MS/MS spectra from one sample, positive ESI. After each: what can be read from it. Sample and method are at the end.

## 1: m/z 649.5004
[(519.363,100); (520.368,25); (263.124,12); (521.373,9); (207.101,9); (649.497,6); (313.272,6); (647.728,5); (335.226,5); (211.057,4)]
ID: Tentative composition C37H70NaO7+. This scan alone may not settle the call. RT 9.5 min.

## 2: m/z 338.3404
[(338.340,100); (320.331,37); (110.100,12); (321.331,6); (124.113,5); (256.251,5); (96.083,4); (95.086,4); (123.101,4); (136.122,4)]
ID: Losses from the precursor: H2O to 320.331. Fragments with one fitting formula: 124.113 C8H14N+, 95.086 C7H11+. RT 9.0 min.

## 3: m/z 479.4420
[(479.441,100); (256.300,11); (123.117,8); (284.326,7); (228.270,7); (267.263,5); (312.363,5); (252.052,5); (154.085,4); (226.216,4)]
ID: The ion is C29H60NaO3+. Another ion of the same compound would help confirm this. RT 9.3 min.

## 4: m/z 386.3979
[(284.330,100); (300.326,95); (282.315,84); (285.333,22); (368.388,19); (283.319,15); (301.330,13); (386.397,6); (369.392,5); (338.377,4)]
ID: Assigned ions: 368.388 C24H50NO+, 300.326 C19H42NO+, 284.330 C19H42N+, 282.315 C19H40N+. C24H52NO2+; most likely C24H51NO2 as [M+H]+. No structure assigned. RT 9.3 min.

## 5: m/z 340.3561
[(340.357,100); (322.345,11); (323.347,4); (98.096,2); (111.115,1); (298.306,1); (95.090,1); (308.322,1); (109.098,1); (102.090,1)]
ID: The ion is C22H46NO+. This scan alone may not settle the call. RT 9.4 min.

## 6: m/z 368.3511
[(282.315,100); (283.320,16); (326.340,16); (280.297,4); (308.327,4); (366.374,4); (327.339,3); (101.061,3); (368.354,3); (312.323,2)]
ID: Tentative composition C23H46NO2+. This scan alone may not settle the call. RT 9.0 min.

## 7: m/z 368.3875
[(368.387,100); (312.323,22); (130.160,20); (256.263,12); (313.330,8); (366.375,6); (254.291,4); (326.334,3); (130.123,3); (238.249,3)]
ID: Tentative composition C24H50NO+. This scan alone may not settle the call. RT 9.2 min.

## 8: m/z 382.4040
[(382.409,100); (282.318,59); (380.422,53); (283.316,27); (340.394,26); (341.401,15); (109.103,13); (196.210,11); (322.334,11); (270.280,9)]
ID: Tentative composition C25H52NO+. This scan alone may not settle the call. RT 9.5 min.

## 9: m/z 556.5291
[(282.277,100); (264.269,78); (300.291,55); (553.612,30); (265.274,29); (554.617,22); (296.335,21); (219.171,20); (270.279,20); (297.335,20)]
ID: Assigned ions: 300.291 C18H38NO2+, 270.279 C17H36NO+, 264.269 C18H34N+. The ion is C34H70NO4+. RT 9.5 min.

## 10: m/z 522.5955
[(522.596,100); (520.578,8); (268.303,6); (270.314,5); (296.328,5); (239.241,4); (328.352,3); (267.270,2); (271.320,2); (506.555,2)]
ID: Tentative composition C36H76N+. RT 9.3 min.

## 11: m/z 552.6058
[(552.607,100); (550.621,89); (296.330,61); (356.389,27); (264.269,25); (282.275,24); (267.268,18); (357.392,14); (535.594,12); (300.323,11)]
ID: Fragment formulas: 356.389 C23H50NO+, 267.268 C18H35O+. Tentative composition C37H78NO+. RT 9.5 min.

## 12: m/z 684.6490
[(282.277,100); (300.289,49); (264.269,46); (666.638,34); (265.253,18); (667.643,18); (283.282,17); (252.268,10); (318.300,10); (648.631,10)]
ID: Main product ions: 300.289 C18H38NO2+, 264.269 C18H34N+. The ion is C42H86NO5+. RT 9.2 min.

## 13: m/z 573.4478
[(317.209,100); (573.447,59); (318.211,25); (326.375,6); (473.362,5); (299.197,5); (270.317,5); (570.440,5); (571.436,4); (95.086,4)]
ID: Fragment formulas: 473.362 C28H50NaO4+, 317.209 C18H30NaO3+, 299.197 C18H28NaO2+. Tentative composition C34H62NaO5+. RT 9.3 min.
Ranked candidates for C34H62O5 [M+Na]+: CCCCCCCCCCCCCCCC(=O)OC1C=CC(=O)OC(CCCCC)CCCCCC(O)CC1 (in silico): 5% | CCCCCCCCCCCCCCCC(=O)OC1C=CC(=O)OC(C)CCCCCCCCCCCC1O (in silico): 4% | CCCCCC=CC1OC1C(CCCCCCCC(=O)O)OC(=O)CCCCCCCCCCCCCCC (in silico): 3% | not listed: 88%

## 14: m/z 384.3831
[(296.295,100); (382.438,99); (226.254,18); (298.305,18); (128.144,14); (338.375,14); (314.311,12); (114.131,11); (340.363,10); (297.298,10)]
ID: Assigned ions: 296.295 C19H38NO+, 226.254 C15H32N+, 128.144 C8H18N+. The ion is C24H50NO2+. RT 9.1 min.

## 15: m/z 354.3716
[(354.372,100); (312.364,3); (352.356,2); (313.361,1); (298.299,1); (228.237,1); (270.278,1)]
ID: Peaks explained: 312.364 C21H46N+, 270.278 C17H36NO+. Tentative composition C23H48NO+. RT 9.3 min.

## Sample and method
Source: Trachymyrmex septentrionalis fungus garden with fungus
Mass spectrometer: maXis
Extract: dichloromethane-methanol 2:1
Strain: JKS1884
Method: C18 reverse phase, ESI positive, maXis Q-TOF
Material: fungus garden
Title: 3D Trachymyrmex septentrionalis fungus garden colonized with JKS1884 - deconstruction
